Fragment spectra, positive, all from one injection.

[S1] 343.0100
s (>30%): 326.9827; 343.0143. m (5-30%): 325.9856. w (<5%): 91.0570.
Reads as inorganic or metal-containing ion. A better scan would help confirm this. Retention 44.9 min.

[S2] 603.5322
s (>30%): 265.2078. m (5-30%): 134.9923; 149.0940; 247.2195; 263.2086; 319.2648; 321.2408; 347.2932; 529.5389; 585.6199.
Best ion formula, uncertain: C39H71O4+. Retention 45.0 min.

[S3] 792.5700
s (>30%): 184.0724 [C5H15NO4P+]; 198.9733. m (5-30%): 457.2315. w (<5%): 104.1065 [C5H14NO+]; 216.9829; 465.2359; 509.2014; 607.5568.
C42H83NO10P+; most likely C42H82NO10P as [M+H]+. No structure assigned. Likely class: Glycerophospholipids. Retention 45.1 min.

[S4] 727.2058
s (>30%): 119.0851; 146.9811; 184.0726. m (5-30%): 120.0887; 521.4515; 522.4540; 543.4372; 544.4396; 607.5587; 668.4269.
Small ions: 119.0851 C9H11+. Retention 45.4 min.

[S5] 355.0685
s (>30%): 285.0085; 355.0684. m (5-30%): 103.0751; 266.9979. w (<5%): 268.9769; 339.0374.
Reads as siloxane background ion. Retention 45.6 min.

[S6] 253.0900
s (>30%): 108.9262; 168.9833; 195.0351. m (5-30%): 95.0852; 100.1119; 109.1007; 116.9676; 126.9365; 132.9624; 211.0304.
Small ions: 109.1007 C8H13+, 95.0852 C7H11+. Retention 45.8 min.

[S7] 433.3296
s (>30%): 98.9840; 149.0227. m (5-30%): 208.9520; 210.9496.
Best ion formula, uncertain: C27H45O4+. Much of the strong signal is not assigned to this ion. Retention 45.9 min.

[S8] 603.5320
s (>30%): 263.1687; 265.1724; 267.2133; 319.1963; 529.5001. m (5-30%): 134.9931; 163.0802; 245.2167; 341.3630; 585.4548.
Ion formula C39H71O4+; adduct and structure open. A better scan would help confirm this. Retention 46.0 min.

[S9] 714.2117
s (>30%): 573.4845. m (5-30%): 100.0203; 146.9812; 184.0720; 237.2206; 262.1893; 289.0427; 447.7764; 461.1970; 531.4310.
Reads as siloxane background ion. A better scan would help confirm this. Retention 46.3 min.

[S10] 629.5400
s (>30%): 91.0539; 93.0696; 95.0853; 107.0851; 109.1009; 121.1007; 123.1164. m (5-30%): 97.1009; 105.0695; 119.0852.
Tentative formulas, best first: C40H73N2OS+ 0.80. If right, neutral C40H72N2OS, [M+H]+. Under C40H73N2OS+: peaks explained: 123.1164 C9H15+, 121.1007 C9H13+, 119.0852 C9H11+, 109.1009 C8H13+, 107.0851 C8H11+, 105.0695 C8H9+, 97.1009 C7H13+, 95.0853 C7H11+, 93.0696 C7H9+, 91.0539 C7H7+. Retention 46.6 min.

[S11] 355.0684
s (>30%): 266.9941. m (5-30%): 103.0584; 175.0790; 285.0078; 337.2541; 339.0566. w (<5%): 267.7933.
Reads as siloxane background ion. A better scan would help confirm this. Retention 47.1 min.

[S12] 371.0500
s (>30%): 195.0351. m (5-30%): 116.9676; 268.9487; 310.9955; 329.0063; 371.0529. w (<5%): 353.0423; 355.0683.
Tentative formulas, best first: C15H16FN2O4S2+ 0.36. Retention 47.7 min.

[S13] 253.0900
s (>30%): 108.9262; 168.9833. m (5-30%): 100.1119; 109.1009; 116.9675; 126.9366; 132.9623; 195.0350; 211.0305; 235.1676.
Small ions: 109.1009 C8H13+. Retention 47.7 min.

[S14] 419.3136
s (>30%): 149.0226 [C8H5O3+]. m (5-30%): 100.1120. w (<5%): 111.1178; 163.1974; 184.9055; 357.1799.
C26H43O4+; most likely C26H42O4 as [M+H]+. No structure assigned. Likely class: Benzene and substituted derivatives. Retention 48.1 min.
Candidates for C26H42O4 [M+H]+, with the chance of each: Diisononyl phthalate, CC(C)CCCCCCOC(=O)c1ccccc1C(=O)OCCCCCCC(C)C, p=29% | Octyl decyl phthalate, CCCCCCCCCCOC(=O)c1ccccc1C(=O)OCCCCCCCC, p=5% | Dinonyl phthalate, CCCCCCCCCOC(=O)c1ccccc1C(=O)OCCCCCCCCC, p=3% | other, p=63%

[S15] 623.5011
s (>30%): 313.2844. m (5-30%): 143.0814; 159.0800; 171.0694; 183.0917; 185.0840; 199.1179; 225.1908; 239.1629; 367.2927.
Ion formula C41H67O4+; adduct and structure open. A better scan would help confirm this. Much of the strong signal is not assigned to this ion. Retention 49.1 min.

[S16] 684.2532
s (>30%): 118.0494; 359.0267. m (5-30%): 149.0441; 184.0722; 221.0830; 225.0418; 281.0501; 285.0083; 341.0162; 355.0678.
Reads as siloxane background ion. Retention 49.5 min.

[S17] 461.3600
s (>30%): 149.0226 [C8H5O3+]. w (<5%): 95.0851.
Best ion formula, uncertain: C29H49O4+. Likely class: Benzene and substituted derivatives. Retention 49.9 min.
Candidates for C29H48O4 [M+H]+, with the chance of each: 1-O-decyl 2-O-undecyl benzene-1,2-dicarboxylate, CCCCCCCCCCCOC(=O)c1ccccc1C(=O)OCCCCCCCCCC, p=16% | 1-O-decyl 2-O-(9-methyldecyl) benzene-1,2-dicarboxylate, CCCCCCCCCCOC(=O)c1ccccc1C(=O)OCCCCCCCCC(C)C, p=7% | 1-O-hexadecyl 2-O-(3-methylbutyl) benzene-1,2-dicarboxylate, CCCCCCCCCCCCCCCCOC(=O)c1ccccc1C(=O)OCCC(C)C, p=5% | CCCCCCCCCCCCCCOC(=O)c1ccccc1C(=O)OC(C)CCC(C)C, p=5% | 2-O-(8-methylnonyl) 1-O-undecyl benzene-1,2-dicarboxylate, CCCCCCCCCCCOC(=O)c1ccccc1C(=O)OCCCCCCCC(C)C, p=4% | other, p=63%

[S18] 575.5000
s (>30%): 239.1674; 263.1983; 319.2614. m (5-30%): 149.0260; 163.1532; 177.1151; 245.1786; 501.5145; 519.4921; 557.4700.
Best ion formula, uncertain: C37H67O4+. Retention 50.7 min.

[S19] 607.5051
s (>30%): 91.0540 [C7H7+]; 93.0697 [C7H9+]; 95.0852 [C7H11+]; 97.0646 [C6H9O+]; 107.0851 [C8H11+]; 109.1008 [C8H13+]; 121.1007 [C9H13+]; 279.2672 [C19H35O+]; 439.2008; 495.2635.
Best ion formula, uncertain: C41H67O3+. Retention 51.6 min.

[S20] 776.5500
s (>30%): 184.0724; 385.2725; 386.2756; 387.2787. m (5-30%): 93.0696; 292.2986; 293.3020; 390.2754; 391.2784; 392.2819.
Small ions: 93.0696 C7H9+. Retention 51.9 min.

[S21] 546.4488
s (>30%): 100.1118 [C6H14N+]. m (5-30%): 264.2674 [C18H34N+].
Best ion formula, uncertain: C34H60NO4+. Retention 51.9 min.

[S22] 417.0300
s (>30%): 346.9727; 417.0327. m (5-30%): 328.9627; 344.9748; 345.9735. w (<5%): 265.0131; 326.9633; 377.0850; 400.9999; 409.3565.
Reads as inorganic or metal-containing ion. Retention 52.1 min.

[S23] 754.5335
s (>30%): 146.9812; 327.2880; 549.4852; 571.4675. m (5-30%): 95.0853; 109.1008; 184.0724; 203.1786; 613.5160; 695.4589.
Ion formula C42H77NO8P+; adduct and structure open. Retention 52.3 min.

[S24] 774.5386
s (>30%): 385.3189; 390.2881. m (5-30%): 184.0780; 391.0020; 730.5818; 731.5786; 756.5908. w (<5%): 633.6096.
Ion formula C45H77NO7P+; adduct and structure open. Likely class: Glycerophospholipids. A better scan would help confirm this. Retention 52.8 min.

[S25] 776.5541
s (>30%): 387.3598 [C27H47O+]; 390.3270. m (5-30%): 388.3148; 389.4008; 391.2997 [C28H39O+]; 635.6045; 758.6406. w (<5%): 392.3275.
Ion formula C45H79NO7P+; adduct and structure open. Likely class: Glycerophospholipids. A better scan would help confirm this. Retention 53.1 min.

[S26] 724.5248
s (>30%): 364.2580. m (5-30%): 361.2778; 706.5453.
Best ion formula, uncertain: C41H75NO7P+. Retention 53.2 min.

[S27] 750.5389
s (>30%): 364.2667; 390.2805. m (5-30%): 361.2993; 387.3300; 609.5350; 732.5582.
Best ion formula, uncertain: C43H77NO7P+. A better scan would help confirm this. Retention 53.4 min.

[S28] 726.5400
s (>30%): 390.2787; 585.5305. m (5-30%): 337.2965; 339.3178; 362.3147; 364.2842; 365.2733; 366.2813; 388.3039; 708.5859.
Best ion formula, uncertain: C41H77NO7P+. Retention 53.5 min.

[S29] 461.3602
s (>30%): 149.0228 [C8H5O3+].
Best ion formula, uncertain: C29H49O4+. Likely class: Benzene and substituted derivatives. Retention 53.5 min.
Candidates for C29H48O4 [M+H]+, with the chance of each: 1-O-decyl 2-O-undecyl benzene-1,2-dicarboxylate, CCCCCCCCCCCOC(=O)c1ccccc1C(=O)OCCCCCCCCCC, p=22% | 1-O-decyl 2-O-(9-methyldecyl) benzene-1,2-dicarboxylate, CCCCCCCCCCOC(=O)c1ccccc1C(=O)OCCCCCCCCC(C)C, p=6% | 2-O-(8-methylnonyl) 1-O-undecyl benzene-1,2-dicarboxylate, CCCCCCCCCCCOC(=O)c1ccccc1C(=O)OCCCCCCCC(C)C, p=4% | 1-O-hexadecyl 2-O-(3-methylbutyl) benzene-1,2-dicarboxylate, CCCCCCCCCCCCCCCCOC(=O)c1ccccc1C(=O)OCCC(C)C, p=4% | other, p=64%

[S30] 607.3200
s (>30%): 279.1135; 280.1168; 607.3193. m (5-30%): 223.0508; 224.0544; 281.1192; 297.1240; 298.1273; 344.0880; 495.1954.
Best ion formula, uncertain: C33H51O6P2+. What was isolated is the M+2 isotope of that ion. Retention 53.8 min.

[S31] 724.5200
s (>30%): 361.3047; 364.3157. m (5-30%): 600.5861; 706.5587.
Ion formula C41H75NO7P+; adduct and structure open. A better scan would help confirm this. Retention 54.3 min.

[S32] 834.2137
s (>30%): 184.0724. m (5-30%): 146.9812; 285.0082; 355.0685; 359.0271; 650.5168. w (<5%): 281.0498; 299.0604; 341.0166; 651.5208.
Reads as siloxane background ion. A better scan would help confirm this. Retention 54.7 min.

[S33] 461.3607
s (>30%): 149.0227 [C8H5O3+]. w (<5%): 156.1676.
Best ion formula, uncertain: C29H49O4+. Retention 54.8 min.
Candidates for C29H48O4 [M+H]+, with the chance of each: 1-O-decyl 2-O-undecyl benzene-1,2-dicarboxylate, CCCCCCCCCCCOC(=O)c1ccccc1C(=O)OCCCCCCCCCC, p=16% | 1-O-decyl 2-O-(9-methyldecyl) benzene-1,2-dicarboxylate, CCCCCCCCCCOC(=O)c1ccccc1C(=O)OCCCCCCCCC(C)C, p=5% | CCCCCCCCCCCCCCOC(=O)c1ccccc1C(=O)OC(C)CCC(C)C, p=4% | 2-O-(8-methylnonyl) 1-O-undecyl benzene-1,2-dicarboxylate, CCCCCCCCCCCOC(=O)c1ccccc1C(=O)OCCCCCCCC(C)C, p=3% | other, p=72%

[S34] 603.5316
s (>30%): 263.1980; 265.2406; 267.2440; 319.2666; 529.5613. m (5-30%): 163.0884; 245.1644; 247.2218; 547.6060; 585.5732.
Best ion formula, uncertain: C39H71O4+. Retention 54.9 min.

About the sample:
Sample origin: Mus musculus
Acquired on: LTQ Orbitrap Velos
Run details: material: lung; method: lipidomics LC-MS/MS positive mode, LTQ Orbitrap Velos; time: 4 days; treatment: mock infection (PBS)
Data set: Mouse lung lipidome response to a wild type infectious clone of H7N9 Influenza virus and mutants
Keywords: omics, lipidomics, H7N9
